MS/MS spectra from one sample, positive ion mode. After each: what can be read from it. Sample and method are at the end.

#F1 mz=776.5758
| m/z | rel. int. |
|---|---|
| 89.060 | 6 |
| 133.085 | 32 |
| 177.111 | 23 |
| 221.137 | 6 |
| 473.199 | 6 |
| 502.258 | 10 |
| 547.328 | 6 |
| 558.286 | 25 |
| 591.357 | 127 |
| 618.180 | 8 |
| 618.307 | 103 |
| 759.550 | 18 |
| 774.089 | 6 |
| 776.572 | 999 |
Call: C38H82NO14+; most likely C38H78O14 as [M+NH4]+. No structure assigned. Likely class: Organooxygen compounds. Estimated probability 0.73. tR 1.4 min.
Candidates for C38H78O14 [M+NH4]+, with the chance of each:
- CCCCCCCCCCCCOCCOCCOCCOCCOCCOCCOCCOCCOCCOCCOCCOCCOCCO 21%
- something else 79%
Annotated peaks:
- m/z 776.572 C38H82NO14+ precursor
- m/z 759.550 C38H79O14+
- m/z 591.357 C26H55O14+
- m/z 547.328 C24H51O13+
- m/z 221.137 C10H21O5+
- m/z 177.111 C8H17O4+
- m/z 133.085 C6H13O3+
- m/z 89.060 C4H9O2+

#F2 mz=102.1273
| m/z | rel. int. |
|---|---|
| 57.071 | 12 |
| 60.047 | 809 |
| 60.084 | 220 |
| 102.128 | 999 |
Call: Ion formula probably C6H16N+. tR 1.1 min.

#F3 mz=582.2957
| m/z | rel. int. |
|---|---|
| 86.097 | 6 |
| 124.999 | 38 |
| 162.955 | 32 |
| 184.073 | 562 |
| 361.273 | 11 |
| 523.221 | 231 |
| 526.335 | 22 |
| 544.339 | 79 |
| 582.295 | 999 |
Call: A weak lead: LPC 20:4, C28H50NO7P, [M+K]+. Another ion of the same compound would help confirm this. Estimated probability 0.67. tR 1.2 min.
Annotated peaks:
- m/z 582.295 C28H50KNO7P+ precursor
- m/z 523.221 C25H41KO7P+
- m/z 162.955 C2H5KO4P+

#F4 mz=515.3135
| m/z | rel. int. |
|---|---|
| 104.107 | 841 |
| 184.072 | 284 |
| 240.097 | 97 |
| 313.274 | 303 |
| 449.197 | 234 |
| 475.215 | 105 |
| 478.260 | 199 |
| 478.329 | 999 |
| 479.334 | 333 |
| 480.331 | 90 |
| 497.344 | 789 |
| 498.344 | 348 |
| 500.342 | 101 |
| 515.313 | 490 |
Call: By mass alone: 104.107 C5H14NO+. Often a marker: 104.107 (choline); isomers are possible. No confident formula. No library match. tR 1.6 min.

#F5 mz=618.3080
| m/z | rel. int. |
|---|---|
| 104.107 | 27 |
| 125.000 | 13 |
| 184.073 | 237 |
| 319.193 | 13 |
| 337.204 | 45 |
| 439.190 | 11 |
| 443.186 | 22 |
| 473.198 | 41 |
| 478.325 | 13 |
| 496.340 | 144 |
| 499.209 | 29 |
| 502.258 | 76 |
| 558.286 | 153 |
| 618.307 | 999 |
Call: Mass differences fit C2H4O2 to 558.286. By mass alone: 104.107 C5H14NO+. No confident formula. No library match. tR 1.4 min.

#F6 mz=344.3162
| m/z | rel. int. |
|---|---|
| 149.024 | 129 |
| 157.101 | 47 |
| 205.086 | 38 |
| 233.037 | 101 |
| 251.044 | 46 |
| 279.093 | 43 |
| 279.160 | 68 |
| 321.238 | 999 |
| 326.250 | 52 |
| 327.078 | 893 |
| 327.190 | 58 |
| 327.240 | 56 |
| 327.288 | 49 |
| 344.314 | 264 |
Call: Ion formula probably C20H42NO3+. This scan alone may not settle the call. Some main peaks are unassigned, so the spectrum may be mixed. tR 1.1 min.

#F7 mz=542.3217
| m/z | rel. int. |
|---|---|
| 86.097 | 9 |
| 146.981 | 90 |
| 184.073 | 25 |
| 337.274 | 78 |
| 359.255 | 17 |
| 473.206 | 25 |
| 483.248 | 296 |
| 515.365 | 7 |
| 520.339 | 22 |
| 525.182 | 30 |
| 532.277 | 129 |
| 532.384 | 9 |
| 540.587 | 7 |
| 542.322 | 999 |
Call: C26H50NNaO7P+; most likely C26H50NO7P as [M+Na]+. No structure assigned. Estimated probability 0.92. tR 1.2 min.
Annotated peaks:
- m/z 542.322 C26H50NNaO7P+ precursor
- m/z 483.248 C23H41NaO7P+
- m/z 359.255 C21H36NaO3+
- m/z 146.981 C2H5NaO4P+

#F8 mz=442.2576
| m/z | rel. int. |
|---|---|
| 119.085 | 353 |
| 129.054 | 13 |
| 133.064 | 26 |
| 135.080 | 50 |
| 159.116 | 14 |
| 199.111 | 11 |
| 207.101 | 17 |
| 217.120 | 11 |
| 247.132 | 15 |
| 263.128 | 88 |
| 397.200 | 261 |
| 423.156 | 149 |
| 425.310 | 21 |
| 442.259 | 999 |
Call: Ion formula probably C26H36NO5+. Estimated probability 0.56. tR 0.9 min.
Annotated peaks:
- m/z 442.259 C26H36NO5+ precursor
- m/z 397.200 C24H29O5+
- m/z 263.128 C15H19O4+
- m/z 247.132 C15H19O3+
- m/z 207.101 C12H15O3+
- m/z 135.080 C9H11O+
- m/z 133.064 C9H9O+
- m/z 119.085 C9H11+

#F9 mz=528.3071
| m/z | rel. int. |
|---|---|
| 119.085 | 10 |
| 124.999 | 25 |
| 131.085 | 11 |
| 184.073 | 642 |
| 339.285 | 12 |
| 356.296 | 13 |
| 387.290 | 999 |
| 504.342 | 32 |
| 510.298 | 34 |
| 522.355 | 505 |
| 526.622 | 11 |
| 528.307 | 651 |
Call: Ion formula probably C27H47NO7P+. Estimated probability 0.76. tR 1.6 min.
Annotated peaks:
- m/z 528.307 C27H47NO7P+ precursor
- m/z 387.290 C25H39O3+
- m/z 184.073 C5H15NO4P+

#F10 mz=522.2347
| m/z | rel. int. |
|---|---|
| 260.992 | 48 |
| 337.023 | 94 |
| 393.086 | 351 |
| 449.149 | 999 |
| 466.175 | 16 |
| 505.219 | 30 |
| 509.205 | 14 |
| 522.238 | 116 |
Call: Ranked ion formulas (unconfirmed): C23H40NO10S+, score 0.13. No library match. tR 0.9 min.

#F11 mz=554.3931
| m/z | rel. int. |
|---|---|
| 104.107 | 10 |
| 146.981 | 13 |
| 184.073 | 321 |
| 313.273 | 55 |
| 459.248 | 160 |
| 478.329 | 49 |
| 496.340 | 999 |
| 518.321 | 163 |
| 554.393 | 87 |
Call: Ion formula probably C26H57N3O7P+. This scan alone may not settle the call. Estimated probability 0.70. tR 1.5 min.
Annotated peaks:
- m/z 554.393 C26H57N3O7P+ precursor
- m/z 496.340 C24H51NO7P+
- m/z 478.329 C24H49NO6P+
- m/z 313.273 C19H37O3+

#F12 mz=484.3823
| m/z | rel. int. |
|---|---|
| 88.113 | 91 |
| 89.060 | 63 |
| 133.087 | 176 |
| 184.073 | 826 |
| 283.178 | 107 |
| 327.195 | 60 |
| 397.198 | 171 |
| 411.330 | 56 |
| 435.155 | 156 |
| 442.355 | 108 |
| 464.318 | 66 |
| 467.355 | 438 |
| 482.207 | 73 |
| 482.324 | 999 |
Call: Mass differences fit NH3 to 467.355. By mass alone: 89.060 C4H9O2+, 88.113 C5H14N+. No confident formula. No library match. tR 1.2 min.

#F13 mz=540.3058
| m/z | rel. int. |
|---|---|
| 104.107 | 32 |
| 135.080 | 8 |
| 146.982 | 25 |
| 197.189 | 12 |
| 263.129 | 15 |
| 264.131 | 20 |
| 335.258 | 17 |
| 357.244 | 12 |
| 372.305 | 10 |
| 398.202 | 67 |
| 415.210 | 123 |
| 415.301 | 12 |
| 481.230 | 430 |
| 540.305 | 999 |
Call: Probably LPC 18:3, C26H48NO7P, as [M+Na]+. Estimated probability 0.73. tR 1.1 min.
Annotated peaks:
- m/z 540.305 C26H48NNaO7P+ precursor
- m/z 481.230 C23H39NaO7P+
- m/z 146.982 C2H5NaO4P+
- m/z 104.107 C5H14NO+

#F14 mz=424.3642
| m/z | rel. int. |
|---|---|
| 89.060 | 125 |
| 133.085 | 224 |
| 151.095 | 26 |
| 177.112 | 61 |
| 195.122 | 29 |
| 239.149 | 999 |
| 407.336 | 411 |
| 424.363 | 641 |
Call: Likely Laureth-5, CCCCCCCCCCCCOCCOCCOCCOCCOCCO or a close isomer (C22H46O6, [M+NH4]+). Likely class: Organooxygen compounds. Estimated probability 0.78. tR 1.8 min.
Candidates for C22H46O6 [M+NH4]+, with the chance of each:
- Laureth-5, CCCCCCCCCCCCOCCOCCOCCOCCOCCO 78%
- CCCCCCCCCCC(C)OCCOCCOCCOCCOCCO 4%
- something else 18%
Annotated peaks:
- m/z 424.363 C22H50NO6+ precursor
- m/z 407.336 C22H47O6+
- m/z 239.149 C10H23O6+

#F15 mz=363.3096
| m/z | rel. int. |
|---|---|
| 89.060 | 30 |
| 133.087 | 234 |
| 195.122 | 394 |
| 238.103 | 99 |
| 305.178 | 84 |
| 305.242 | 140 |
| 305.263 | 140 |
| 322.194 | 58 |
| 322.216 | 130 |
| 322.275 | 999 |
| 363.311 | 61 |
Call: Ion formula probably C20H43O5+. Some main peaks are unassigned, so the spectrum may be mixed. tR 1.8 min.

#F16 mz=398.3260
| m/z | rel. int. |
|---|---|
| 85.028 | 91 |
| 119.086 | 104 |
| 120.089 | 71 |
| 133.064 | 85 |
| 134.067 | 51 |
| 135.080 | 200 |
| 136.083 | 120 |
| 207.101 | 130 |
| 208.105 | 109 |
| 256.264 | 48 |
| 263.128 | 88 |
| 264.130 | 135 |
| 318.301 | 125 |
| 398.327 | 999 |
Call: Ion formula probably C23H44NO4+. Estimated probability 0.57. tR 1.1 min.
Annotated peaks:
- m/z 398.327 C23H44NO4+ precursor
- m/z 318.301 C18H40NO3+
- m/z 256.264 C16H34NO+
- m/z 207.101 C12H15O3+
- m/z 135.080 C9H11O+
- m/z 133.064 C9H9O+
- m/z 119.086 C9H11+
- m/z 85.028 C4H5O2+

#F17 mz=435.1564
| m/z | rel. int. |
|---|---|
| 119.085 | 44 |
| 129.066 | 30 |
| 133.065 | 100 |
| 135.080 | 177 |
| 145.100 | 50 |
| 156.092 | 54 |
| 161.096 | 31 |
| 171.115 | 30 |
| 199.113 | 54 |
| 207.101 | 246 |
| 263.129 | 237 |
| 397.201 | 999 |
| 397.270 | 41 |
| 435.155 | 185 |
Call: Ion formula probably C22H28O7P+. May be an in-source fragment. Some main peaks are unassigned, so the spectrum may be mixed. tR 1.2 min.

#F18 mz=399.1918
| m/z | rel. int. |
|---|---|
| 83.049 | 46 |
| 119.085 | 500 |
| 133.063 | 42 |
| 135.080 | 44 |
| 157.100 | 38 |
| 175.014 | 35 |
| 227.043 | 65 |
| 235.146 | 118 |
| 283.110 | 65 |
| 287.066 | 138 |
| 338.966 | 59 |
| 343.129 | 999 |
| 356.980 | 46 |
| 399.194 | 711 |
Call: Mass differences fit C4H8 to 343.129. Ranked ion formulas (unconfirmed): C22H27N2O5+, score 0.51. Top candidate: [M+H]+ of C22H26N2O5. Assuming C22H27N2O5+: peaks explained: 343.129 C18H19N2O5+, 287.066 C14H11N2O5+, 235.146 C13H19N2O2+, 135.080 C9H11O+, 119.085 C9H11+, 83.049 C5H7O+. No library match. tR 1.0 min.

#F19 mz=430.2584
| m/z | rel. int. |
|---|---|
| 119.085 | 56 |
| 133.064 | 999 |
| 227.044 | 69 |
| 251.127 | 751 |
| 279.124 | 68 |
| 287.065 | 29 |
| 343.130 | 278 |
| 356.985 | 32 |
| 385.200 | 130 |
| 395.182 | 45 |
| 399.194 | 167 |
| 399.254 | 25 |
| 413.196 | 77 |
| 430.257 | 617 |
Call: Mass differences fit C2H7N to 385.200. Ranked ion formulas (unconfirmed): C25H36NO5+, score 0.46. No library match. tR 1.0 min.

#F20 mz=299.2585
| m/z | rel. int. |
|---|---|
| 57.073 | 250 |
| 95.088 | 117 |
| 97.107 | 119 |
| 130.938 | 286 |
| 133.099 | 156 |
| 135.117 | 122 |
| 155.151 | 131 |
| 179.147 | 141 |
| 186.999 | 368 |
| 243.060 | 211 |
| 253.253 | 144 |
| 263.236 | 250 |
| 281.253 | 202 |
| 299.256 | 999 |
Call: Ion formula C18H35O3+; adduct and structure open. tR 1.0 min.

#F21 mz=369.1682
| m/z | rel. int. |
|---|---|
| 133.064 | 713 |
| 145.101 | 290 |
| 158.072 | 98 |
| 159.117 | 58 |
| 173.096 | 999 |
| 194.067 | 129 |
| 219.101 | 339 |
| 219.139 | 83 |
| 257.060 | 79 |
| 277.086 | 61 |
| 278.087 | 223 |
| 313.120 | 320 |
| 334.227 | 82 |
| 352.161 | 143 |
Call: Ion formula probably C20H26NaO5+. This scan alone may not settle the call. Estimated probability 0.74. tR 1.0 min.
Annotated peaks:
- m/z 219.139 C14H19O2+
- m/z 219.101 C13H15O3+
- m/z 173.096 C12H13O+
- m/z 159.117 C12H15+
- m/z 145.101 C11H13+
- m/z 133.064 C9H9O+

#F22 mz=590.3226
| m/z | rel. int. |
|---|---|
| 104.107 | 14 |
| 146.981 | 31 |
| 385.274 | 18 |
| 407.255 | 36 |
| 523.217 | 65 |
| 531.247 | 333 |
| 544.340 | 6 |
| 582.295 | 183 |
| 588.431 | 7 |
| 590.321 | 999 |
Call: A weak lead: LPC 22:6, C30H50NO7P, [M+Na]+. Estimated probability 0.58. tR 1.2 min.
Annotated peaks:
- m/z 590.321 C30H50NNaO7P+ precursor
- m/z 531.247 C27H41NaO7P+
- m/z 146.981 C2H5NaO4P+
- m/z 104.107 C5H14NO+

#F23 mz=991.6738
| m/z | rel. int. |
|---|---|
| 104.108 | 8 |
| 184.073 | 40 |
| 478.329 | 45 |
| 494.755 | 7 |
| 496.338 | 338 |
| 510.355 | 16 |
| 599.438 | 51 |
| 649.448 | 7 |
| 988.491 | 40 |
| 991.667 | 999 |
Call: Ion formula probably C48H101N2O14P2+. Estimated probability 0.82. tR 1.6 min.
Annotated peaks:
- m/z 991.667 C48H101N2O14P2+ precursor
- m/z 184.073 C5H15NO4P+

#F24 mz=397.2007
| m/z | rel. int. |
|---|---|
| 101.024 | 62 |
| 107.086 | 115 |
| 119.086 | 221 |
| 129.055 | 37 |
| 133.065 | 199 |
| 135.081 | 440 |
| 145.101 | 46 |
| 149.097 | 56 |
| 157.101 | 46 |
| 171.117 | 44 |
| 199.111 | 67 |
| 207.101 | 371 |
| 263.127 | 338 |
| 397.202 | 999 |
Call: Ion formula probably C24H29O5+. Estimated probability 0.58. tR 1.2 min.
Candidates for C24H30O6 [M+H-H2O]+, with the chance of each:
- Dimethyldibenzylidene sorbitol, Cc1ccc(C2OC3COC(c4ccc(C)c(C)c4)OC3C(C(O)CO)O2)cc1C 10%
- Cc1cc(C)cc(C2OC3COC(c4cc(C)cc(C)c4)OC3C(C(O)CO)O2)c1 3%
- something else 87%
Annotated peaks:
- m/z 397.202 C24H29O5+ precursor
- m/z 263.127 C15H19O4+
- m/z 207.101 C12H15O3+
- m/z 199.111 C14H15O+
- m/z 171.117 C13H15+
- m/z 157.101 C12H13+
- m/z 149.097 C10H13O+
- m/z 145.101 C11H13+
- m/z 135.081 C9H11O+
- m/z 133.065 C9H9O+
- m/z 129.055 C6H9O3+
- m/z 119.086 C9H11+
- m/z 107.086 C8H11+
- m/z 101.024 C4H5O3+

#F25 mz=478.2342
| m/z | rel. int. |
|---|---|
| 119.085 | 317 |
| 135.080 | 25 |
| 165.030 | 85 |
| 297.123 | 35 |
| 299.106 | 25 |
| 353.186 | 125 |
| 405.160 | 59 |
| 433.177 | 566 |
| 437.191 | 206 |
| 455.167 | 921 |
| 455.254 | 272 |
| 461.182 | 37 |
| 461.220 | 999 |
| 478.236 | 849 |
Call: Mass differences fit C2H7N to 433.177. By mass alone: 119.085 C9H11+. No confident formula. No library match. tR 1.0 min.

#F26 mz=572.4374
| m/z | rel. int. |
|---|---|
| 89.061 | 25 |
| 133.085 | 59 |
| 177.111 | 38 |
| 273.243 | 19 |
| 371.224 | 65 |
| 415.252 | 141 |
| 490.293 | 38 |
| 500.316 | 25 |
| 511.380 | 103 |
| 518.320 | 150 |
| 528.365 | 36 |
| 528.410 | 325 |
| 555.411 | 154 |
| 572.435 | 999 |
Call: C28H62NO10+; most likely C28H58O10 as [M+NH4]+. No structure assigned. tR 1.1 min.

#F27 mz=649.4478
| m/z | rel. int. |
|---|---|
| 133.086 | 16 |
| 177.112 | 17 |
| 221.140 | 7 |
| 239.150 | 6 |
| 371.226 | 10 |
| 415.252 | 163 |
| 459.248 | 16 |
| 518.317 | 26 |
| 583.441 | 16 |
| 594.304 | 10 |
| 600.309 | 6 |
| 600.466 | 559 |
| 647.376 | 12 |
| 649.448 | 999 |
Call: Ion formula probably C32H66NaO11+. Another ion of the same compound would help confirm this. tR 1.6 min.

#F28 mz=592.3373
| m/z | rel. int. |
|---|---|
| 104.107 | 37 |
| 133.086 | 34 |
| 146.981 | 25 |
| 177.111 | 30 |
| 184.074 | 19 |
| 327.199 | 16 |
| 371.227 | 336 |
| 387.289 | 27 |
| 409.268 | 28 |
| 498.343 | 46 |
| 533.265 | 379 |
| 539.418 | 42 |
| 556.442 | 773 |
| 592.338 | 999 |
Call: Ion formula probably C30H52NNaO7P+. This scan alone may not settle the call. tR 1.6 min.

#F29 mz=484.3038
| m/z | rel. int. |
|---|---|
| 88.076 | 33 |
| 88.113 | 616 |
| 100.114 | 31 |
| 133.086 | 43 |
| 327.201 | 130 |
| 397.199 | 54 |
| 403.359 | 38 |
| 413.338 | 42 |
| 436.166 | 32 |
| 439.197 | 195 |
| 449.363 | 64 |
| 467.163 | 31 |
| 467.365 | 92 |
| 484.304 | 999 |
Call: By mass alone: 88.113 C5H14N+, 88.076 C4H10NO+. No confident formula. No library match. tR 1.0 min.

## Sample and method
Source: Mus musculus
Material: plasma
Time: 10 months
Treatment: maternal Western diet plus BPA
Study: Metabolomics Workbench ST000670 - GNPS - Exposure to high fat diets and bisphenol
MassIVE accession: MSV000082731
